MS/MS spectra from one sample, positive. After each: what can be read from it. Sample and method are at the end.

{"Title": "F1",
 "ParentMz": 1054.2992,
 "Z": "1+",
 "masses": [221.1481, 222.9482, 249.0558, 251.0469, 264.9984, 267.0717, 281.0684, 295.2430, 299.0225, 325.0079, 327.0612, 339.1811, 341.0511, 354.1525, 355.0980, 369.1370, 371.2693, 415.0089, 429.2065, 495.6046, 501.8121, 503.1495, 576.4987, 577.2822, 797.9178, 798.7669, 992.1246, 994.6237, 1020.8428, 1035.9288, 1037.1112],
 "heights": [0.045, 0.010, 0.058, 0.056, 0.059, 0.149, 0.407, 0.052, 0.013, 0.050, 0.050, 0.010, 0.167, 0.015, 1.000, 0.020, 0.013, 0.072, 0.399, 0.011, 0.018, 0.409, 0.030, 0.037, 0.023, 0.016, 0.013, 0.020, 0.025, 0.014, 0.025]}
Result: Likely siloxane background ion. This scan alone may not settle the call. (p = 0.93). Observed at 25.4 min.

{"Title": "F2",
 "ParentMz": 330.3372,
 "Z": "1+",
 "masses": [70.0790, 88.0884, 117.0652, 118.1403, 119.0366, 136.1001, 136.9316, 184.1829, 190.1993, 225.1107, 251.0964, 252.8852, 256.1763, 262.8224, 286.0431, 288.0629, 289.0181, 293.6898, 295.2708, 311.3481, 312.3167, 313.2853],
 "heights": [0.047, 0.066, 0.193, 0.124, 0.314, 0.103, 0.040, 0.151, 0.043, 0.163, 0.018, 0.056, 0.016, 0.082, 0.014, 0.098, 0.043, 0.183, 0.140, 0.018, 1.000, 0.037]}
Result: Ion formula probably C20H44NO2+. Some main peaks are unassigned, so the spectrum may be mixed. Observed at 25.8 min.

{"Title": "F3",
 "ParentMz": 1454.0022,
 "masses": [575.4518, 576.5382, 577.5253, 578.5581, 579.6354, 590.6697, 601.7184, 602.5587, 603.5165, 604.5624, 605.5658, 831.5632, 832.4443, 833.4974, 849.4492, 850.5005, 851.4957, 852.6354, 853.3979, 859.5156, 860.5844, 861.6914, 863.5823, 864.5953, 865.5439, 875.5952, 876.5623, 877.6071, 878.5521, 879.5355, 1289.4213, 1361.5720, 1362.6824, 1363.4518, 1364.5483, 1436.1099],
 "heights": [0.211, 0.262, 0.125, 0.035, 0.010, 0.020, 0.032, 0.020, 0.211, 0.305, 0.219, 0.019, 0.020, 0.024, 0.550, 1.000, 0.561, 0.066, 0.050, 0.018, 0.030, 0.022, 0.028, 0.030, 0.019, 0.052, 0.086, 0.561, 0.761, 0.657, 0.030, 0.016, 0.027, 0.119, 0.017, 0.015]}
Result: Ion formula probably C79H146NaO17P2+. The selected precursor is its M+2 isotope peak. Observed at 25.6 min.

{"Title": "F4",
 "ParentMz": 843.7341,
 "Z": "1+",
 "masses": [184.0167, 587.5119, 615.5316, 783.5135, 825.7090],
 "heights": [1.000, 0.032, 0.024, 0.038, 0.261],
 "assignment": ["C7H7NO3P+", "", "", "", ""]}
Result: Probably SM 44:1;O2, C49H99N2O6P, as [M+H]+. This scan alone may not settle the call. (p = 0.75). Observed at 25.3 min.

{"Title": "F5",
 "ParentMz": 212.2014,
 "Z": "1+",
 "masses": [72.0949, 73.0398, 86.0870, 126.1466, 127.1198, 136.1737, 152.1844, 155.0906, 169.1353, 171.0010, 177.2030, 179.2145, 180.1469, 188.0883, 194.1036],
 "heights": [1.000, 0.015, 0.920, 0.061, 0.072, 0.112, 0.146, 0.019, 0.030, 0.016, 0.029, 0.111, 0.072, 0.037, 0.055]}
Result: Composition C13H26NO+; not identified further. This scan alone may not settle the call. Some main peaks are unassigned, so the spectrum may be mixed. Observed at 25.4 min.

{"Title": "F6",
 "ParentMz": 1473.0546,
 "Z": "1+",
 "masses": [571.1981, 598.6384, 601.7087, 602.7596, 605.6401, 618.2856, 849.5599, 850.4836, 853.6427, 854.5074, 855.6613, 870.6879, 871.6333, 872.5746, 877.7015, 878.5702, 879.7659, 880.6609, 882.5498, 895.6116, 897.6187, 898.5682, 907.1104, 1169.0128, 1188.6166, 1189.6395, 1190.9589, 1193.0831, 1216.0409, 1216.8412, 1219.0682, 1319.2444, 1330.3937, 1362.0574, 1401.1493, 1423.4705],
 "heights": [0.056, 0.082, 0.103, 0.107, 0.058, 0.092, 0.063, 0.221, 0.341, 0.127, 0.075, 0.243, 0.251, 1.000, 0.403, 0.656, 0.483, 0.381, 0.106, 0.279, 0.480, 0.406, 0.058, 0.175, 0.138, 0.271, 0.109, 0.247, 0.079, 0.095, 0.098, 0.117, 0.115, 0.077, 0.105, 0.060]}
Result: Ion formula probably C81H152NO17P2+. Some main peaks are unassigned, so the spectrum may be mixed. Observed at 25.6 min.

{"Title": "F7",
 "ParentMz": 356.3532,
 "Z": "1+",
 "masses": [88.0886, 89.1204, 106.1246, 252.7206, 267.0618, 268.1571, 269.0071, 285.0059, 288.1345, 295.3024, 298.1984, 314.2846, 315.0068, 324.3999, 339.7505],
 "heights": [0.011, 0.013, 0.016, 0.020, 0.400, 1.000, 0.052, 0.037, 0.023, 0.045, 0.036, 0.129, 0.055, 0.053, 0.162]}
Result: Composition C22H46NO2+; not identified further. Some main peaks are unassigned, so the spectrum may be mixed. Observed at 25.7 min.

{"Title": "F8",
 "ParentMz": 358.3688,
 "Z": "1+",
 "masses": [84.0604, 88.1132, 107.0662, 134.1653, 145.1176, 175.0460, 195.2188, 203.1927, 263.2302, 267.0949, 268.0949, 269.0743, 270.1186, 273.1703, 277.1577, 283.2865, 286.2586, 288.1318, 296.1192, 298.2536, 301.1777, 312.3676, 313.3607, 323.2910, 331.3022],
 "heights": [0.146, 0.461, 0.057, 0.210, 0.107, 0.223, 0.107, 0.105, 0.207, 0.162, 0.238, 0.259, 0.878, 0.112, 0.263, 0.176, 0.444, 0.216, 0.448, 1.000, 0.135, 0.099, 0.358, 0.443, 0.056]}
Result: Ion formula probably C22H48NO2+. Some main peaks are unassigned, so the spectrum may be mixed. Observed at 25.7 min.

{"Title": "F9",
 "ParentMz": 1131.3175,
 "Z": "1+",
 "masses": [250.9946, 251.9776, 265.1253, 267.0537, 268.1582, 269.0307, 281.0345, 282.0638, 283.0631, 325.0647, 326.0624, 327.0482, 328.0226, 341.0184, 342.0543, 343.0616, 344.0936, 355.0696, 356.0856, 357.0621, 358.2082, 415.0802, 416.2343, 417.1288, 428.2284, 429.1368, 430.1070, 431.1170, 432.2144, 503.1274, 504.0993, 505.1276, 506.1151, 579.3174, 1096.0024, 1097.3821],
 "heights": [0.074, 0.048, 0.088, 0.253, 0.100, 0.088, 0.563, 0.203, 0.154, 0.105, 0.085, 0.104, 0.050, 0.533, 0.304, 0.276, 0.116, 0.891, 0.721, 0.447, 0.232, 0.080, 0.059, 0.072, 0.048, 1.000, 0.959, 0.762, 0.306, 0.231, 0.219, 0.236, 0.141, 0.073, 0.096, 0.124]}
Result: Likely siloxane background ion. This scan alone may not settle the call. (p = 0.93). Observed at 25.6 min.

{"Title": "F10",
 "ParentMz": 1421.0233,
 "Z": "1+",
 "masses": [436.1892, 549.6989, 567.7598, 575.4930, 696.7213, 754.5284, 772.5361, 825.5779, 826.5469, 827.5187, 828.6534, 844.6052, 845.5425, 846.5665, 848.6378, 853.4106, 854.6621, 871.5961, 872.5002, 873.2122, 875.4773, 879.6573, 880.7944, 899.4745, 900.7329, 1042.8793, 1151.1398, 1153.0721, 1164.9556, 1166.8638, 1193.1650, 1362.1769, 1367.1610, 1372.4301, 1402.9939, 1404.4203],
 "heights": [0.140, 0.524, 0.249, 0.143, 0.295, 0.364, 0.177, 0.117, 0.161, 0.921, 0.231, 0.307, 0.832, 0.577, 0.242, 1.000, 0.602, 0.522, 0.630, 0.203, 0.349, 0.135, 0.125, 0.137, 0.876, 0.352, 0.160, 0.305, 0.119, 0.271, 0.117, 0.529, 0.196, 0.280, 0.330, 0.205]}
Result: Ion formula probably C77H148NO17P2+. Some main peaks are unassigned, so the spectrum may be mixed. Observed at 25.5 min.

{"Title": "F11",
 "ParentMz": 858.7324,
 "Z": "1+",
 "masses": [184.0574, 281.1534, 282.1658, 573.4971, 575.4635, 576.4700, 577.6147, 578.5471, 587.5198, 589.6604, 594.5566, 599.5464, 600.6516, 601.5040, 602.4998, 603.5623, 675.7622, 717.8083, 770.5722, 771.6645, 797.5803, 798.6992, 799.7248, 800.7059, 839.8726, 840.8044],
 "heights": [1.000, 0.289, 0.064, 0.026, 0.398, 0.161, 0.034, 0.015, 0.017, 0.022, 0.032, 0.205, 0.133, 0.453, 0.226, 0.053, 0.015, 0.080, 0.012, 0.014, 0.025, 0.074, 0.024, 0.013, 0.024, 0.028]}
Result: Ion formula probably C50H101NO7P+. This scan alone may not settle the call. Observed at 25.8 min.

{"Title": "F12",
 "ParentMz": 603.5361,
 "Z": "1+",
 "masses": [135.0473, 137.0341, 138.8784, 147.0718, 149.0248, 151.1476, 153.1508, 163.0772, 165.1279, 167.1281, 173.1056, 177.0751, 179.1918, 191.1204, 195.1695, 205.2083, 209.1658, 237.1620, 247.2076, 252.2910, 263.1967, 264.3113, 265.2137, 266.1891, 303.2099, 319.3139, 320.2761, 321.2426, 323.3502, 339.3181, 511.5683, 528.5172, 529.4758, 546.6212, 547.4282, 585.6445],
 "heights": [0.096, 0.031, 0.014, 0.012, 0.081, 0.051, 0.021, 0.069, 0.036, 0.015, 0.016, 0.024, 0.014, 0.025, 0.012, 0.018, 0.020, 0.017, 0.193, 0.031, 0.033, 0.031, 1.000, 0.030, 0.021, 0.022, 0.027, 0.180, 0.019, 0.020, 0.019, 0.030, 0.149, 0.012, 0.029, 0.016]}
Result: Composition C39H71O4+; not identified further. This scan alone may not settle the call. Observed at 25.6 min.

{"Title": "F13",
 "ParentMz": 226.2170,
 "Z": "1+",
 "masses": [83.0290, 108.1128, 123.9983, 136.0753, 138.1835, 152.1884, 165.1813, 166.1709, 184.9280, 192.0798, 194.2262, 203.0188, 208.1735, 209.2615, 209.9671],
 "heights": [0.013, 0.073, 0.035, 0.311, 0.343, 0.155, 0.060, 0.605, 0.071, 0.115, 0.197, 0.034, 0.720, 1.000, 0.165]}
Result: Ion formula probably C14H28NO+. This scan alone may not settle the call. Some main peaks are unassigned, so the spectrum may be mixed. Observed at 25.8 min.

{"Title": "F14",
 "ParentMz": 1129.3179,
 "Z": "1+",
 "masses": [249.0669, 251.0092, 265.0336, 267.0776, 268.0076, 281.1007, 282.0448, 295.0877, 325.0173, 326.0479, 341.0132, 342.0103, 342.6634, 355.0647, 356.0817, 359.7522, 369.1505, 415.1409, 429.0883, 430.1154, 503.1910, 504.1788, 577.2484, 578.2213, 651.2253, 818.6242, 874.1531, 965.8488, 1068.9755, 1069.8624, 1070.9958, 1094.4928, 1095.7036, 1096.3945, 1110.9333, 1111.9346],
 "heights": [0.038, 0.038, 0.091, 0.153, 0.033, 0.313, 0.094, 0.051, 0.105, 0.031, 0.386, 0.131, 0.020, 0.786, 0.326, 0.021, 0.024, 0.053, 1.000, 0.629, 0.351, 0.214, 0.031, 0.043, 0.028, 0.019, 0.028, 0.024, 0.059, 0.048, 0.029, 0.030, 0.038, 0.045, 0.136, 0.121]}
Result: Likely siloxane background ion. This scan alone may not settle the call. (p = 0.93). Observed at 25.8 min.

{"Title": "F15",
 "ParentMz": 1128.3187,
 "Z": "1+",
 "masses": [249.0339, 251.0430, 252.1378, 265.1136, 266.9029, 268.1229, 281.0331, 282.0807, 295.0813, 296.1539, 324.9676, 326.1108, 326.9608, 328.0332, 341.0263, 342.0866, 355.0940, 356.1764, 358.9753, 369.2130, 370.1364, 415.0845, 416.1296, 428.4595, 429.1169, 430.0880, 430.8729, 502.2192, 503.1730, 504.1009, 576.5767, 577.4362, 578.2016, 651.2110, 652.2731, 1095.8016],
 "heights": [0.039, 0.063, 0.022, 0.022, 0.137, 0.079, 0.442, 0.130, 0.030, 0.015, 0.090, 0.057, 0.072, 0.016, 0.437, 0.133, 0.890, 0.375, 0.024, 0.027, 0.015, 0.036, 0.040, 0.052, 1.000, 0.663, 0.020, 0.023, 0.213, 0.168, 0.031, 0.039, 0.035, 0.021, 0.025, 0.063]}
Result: Likely siloxane background ion. This scan alone may not settle the call. (p = 0.93). Observed at 25.6 min.

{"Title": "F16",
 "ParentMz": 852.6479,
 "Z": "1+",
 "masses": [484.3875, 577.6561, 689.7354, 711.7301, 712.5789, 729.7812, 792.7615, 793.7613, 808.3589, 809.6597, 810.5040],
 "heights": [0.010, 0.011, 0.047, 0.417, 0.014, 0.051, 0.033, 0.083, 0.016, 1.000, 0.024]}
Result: Composition C47H92NNaO8P+; not identified further. This scan alone may not settle the call. Some main peaks are unassigned, so the spectrum may be mixed. Observed at 25.4 min.

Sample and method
Organism or sample type: Homo sapiens
MS platform: LTQ Orbitrap Velos
Run details: strain: HEK293T; treatment: viral protein NSP1 plasmid; time: 48 h; material: cells
Project: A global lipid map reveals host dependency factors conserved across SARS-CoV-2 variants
